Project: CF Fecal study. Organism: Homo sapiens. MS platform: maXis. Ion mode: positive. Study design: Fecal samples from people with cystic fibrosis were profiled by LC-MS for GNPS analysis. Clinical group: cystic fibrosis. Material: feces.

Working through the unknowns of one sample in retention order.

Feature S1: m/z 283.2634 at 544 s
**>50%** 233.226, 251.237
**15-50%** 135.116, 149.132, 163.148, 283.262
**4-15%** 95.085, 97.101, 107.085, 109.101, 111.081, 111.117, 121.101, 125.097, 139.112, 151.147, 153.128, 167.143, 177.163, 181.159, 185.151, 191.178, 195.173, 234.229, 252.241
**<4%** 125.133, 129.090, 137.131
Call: Tentatively the lipid FA 17:1 methyl ester (C18H34O2, [M+H]+). Estimated probability 0.53.
Fragment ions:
95.085 = C7H11+
97.101 = C7H13+
107.085 = C8H11+
109.101 = C8H13+
111.081 = C7H11O+
111.117 = C8H15+
121.101 = C9H13+
125.097 = C8H13O+
135.116 = C10H15+
139.112 = C9H15O+
149.132 = C11H17+
151.147 = C11H19+
153.128 = C10H17O+
167.143 = C11H19O+
181.159 = C12H21O+
195.173 = C13H23O+ loss of C5H12O
233.226 = C17H29+ loss of CH6O2
251.237 = C17H31O+ loss of CH4O
283.262 = precursor

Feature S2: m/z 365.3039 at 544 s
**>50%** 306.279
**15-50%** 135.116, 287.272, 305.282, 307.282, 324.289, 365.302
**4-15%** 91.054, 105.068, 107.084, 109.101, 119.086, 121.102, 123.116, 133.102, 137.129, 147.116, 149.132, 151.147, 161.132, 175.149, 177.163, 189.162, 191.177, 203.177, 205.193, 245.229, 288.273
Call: Tentative composition C23H41O3+. This scan alone may not settle the call.

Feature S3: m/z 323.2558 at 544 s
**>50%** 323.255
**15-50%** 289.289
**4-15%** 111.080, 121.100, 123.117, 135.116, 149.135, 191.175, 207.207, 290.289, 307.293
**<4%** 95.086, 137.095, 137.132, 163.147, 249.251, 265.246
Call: Fragments with one fitting formula: 123.117 C9H15+, 121.100 C9H13+, 95.086 C7H11+.

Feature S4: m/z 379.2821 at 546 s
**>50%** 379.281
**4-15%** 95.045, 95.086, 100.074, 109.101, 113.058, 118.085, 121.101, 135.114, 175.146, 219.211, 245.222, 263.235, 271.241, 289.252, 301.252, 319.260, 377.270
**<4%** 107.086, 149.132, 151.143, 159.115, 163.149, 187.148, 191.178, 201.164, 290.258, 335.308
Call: Tentative composition C21H40NaO4+. This scan alone may not settle the call. Estimated probability 0.89.
Fragment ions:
95.045 = C4H8NaO+
95.086 = C7H11+
107.086 = C8H11+
109.101 = C8H13+
113.058 = C4H10NaO2+
121.101 = C9H13+
149.132 = C11H17+
159.115 = C12H15+
187.148 = C14H19+
201.164 = C15H21+
219.211 = C16H27+
289.252 = C20H33O+ loss of CH7NaO3
301.252 = C21H33O+ loss of H7NaO3
319.260 = C19H36NaO2+ loss of C2H4O2
379.281 = precursor

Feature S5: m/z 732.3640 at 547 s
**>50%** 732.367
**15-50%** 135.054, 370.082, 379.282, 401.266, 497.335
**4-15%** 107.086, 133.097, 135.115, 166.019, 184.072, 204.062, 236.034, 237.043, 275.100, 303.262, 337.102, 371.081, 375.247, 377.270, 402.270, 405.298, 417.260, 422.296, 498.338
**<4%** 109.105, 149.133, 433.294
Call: Fragments with one fitting formula: 149.133 C11H17+, 107.086 C8H11+.

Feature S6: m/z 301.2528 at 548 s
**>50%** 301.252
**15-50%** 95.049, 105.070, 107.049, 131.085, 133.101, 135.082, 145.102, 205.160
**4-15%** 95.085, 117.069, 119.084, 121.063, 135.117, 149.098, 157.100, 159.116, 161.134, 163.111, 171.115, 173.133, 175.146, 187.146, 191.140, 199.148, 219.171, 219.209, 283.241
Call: Composition C21H33O+; not identified further. Estimated probability 0.99.
Fragment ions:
95.049 = C6H7O+
95.085 = C7H11+
105.070 = C8H9+
107.049 = C7H7O+
117.069 = C9H9+
131.085 = C10H11+
133.101 = C10H13+
135.117 = C10H15+
157.100 = C12H13+
159.116 = C12H15+
163.111 = C11H15O+
173.133 = C13H17+
199.148 = C15H19+
205.160 = C14H21O+ loss of C7H12
283.241 = C21H31+ loss of H2O
301.252 = precursor

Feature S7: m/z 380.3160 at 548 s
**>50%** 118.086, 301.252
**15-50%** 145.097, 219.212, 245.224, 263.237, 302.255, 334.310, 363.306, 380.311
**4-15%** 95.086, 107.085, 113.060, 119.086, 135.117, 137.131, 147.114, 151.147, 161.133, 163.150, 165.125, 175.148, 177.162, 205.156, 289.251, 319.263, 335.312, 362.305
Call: Tentatively the lipid FA 18:2 amide of norvaline (C23H41NO3, [M+H]+). Estimated probability 0.55.
Fragment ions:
95.086 = C7H11+
107.085 = C8H11+
113.060 = C6H9O2+
118.086 = C5H12NO2+
135.117 = C10H15+
161.133 = C12H17+
175.148 = C13H19+
219.212 = C16H27+
263.237 = C18H31O+
289.251 = C20H33O+ loss of C3H9NO2
301.252 = C21H33O+ loss of C2H9NO2
319.263 = C21H35O2+ loss of C2H7NO
334.310 = C22H40NO+ loss of CH2O2
362.305 = C23H40NO2+ loss of H2O
380.311 = precursor

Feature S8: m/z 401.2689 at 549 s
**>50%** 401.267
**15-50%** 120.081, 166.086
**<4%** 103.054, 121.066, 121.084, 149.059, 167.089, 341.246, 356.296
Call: Fragments with one fitting formula: 120.081 C8H10N+, 103.054 C8H7+. Possible markers: 120.081 (phenylalanine immonium).

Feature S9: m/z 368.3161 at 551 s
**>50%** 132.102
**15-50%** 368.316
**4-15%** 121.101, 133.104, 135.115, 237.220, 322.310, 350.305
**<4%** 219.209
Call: Probably FA 16:1 amide of leucine, C22H41NO3, as [M+H]+. Estimated probability 0.82.
Fragment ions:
121.101 = C9H13+
132.102 = C6H14NO2+
237.220 = C16H29O+
322.310 = C21H40NO+ loss of CH2O2
350.305 = C22H40NO2+ loss of H2O
368.316 = precursor

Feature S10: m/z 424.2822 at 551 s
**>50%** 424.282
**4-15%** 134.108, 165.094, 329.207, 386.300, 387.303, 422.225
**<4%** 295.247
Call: Composition C25H39NNaO3+; not identified further. This ion alone may not settle the call.

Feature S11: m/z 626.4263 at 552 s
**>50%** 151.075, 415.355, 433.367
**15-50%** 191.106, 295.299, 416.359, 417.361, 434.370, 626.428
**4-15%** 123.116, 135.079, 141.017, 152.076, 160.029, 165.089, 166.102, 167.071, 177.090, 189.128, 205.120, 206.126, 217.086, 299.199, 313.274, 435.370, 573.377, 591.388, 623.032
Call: Tentative composition C34H60NO9+. Estimated probability 0.79.
Fragment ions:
123.116 = C9H15+
151.075 = C9H11O2+
167.071 = C9H11O3+
177.090 = C11H13O2+
189.128 = C13H17O+
191.106 = C12H15O2+
217.086 = C13H13O3+
295.299 = C20H39O+
299.199 = C20H27O2+
313.274 = C19H37O3+
415.355 = C28H47O2+
433.367 = C28H49O3+
573.377 = C34H53O7+ loss of 2 H2O + NH3
591.388 = C34H55O8+ loss of H2O + NH3
626.428 = precursor

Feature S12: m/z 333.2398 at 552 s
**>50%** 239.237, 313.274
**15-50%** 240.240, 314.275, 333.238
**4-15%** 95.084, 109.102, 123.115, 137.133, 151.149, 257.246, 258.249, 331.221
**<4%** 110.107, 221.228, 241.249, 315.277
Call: Composition C19H34NaO3+; not identified further. This ion alone may not settle the call. Some main peaks are unassigned, so the spectrum may be mixed.

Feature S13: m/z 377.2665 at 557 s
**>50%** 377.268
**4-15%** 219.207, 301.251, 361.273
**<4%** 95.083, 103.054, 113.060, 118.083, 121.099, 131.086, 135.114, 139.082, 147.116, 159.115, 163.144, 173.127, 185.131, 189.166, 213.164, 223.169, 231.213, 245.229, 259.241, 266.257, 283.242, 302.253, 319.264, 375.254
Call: Tentative composition C21H38NaO4+. This scan alone may not settle the call. Estimated probability 0.75.
Fragment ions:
103.054 = C8H7+
113.060 = C6H9O2+
131.086 = C10H11+
147.116 = C11H15+
223.169 = C14H23O2+
259.241 = C19H31+
283.242 = C21H31+ loss of H7NaO4
319.264 = C21H35O2+ loss of H3NaO2
377.268 = precursor

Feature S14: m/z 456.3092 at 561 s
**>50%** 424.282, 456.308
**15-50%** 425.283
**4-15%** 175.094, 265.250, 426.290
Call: C26H43NNaO4+; most likely C26H43NO4 as [M+Na]+. No structure assigned. This ion alone may not settle the call. Estimated probability 0.72.
Fragment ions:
265.250 = C16H34NaO+
424.282 = C25H39NNaO3+ loss of CH4O
456.308 = precursor

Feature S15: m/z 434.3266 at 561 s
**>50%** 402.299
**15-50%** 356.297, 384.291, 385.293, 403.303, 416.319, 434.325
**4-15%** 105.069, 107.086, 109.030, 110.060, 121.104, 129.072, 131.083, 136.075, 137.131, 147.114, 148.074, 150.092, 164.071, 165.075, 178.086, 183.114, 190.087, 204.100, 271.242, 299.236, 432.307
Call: C26H44NO4+; most likely C26H43NO4 as [M+H]+. No structure assigned. Estimated probability 0.74.
Fragment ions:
105.069 = C8H9+
107.086 = C8H11+
110.060 = C6H8NO+
136.075 = C8H10NO+
137.131 = C10H17+
148.074 = C9H10NO+
150.092 = C9H12NO+
164.071 = C9H10NO2+
178.086 = C10H12NO2+
190.087 = C11H12NO2+
271.242 = C20H31+
299.236 = C21H31O+
384.291 = C25H38NO2+ loss of CH6O2
402.299 = C25H40NO3+ loss of CH4O
434.325 = precursor

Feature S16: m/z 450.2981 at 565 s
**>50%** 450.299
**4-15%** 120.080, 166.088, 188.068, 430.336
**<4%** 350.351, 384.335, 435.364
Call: Tentative composition C27H41NNaO3+.

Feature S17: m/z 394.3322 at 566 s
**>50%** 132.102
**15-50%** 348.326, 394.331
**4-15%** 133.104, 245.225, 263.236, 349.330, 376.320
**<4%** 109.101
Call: Probably FA 18:2 amide of leucine, C24H43NO3, as [M+H]+. Estimated probability 0.72.
Fragment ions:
132.102 = C6H14NO2+
245.225 = C18H29+
263.236 = C18H31O+
348.326 = C23H42NO+ loss of CH2O2
376.320 = C24H42NO2+ loss of H2O
394.331 = precursor

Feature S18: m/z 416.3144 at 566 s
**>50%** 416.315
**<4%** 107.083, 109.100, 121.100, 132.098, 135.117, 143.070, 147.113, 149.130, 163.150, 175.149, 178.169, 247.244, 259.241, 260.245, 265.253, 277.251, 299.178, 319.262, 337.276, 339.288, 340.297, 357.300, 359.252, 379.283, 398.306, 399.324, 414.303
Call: Tentatively the lipid FA 18:2 amide of leucine (C24H43NO3, [M+Na]+). This ion alone may not settle the call. Estimated probability 0.67.
Fragment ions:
109.100 = C8H13+
135.117 = C10H15+
143.070 = C7H11O3+
175.149 = C13H19+
259.241 = C19H31+
265.253 = C18H33O+
340.297 = C22H39NNa+ loss of C2H4O3
416.315 = precursor

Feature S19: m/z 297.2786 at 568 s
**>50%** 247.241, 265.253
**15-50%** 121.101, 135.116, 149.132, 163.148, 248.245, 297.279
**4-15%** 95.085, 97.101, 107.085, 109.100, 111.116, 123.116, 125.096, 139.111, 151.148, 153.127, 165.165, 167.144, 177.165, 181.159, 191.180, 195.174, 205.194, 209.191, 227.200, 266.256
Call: C19H37O2+; most likely C19H36O2 as [M+H]+. No structure assigned. Class: Fatty Acyls. Estimated probability 0.96.
Fragment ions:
95.085 = C7H11+
97.101 = C7H13+
107.085 = C8H11+
109.100 = C8H13+
111.116 = C8H15+
121.101 = C9H13+
123.116 = C9H15+
125.096 = C8H13O+
135.116 = C10H15+
139.111 = C9H15O+
149.132 = C11H17+
151.148 = C11H19+
153.127 = C10H17O+
163.148 = C12H19+
165.165 = C12H21+
181.159 = C12H21O+
195.174 = C13H23O+
209.191 = C14H25O+ loss of C5H12O
227.200 = C14H27O2+ loss of C5H10
247.241 = C18H31+ loss of CH6O2
265.253 = C18H33O+ loss of CH4O
297.279 = precursor
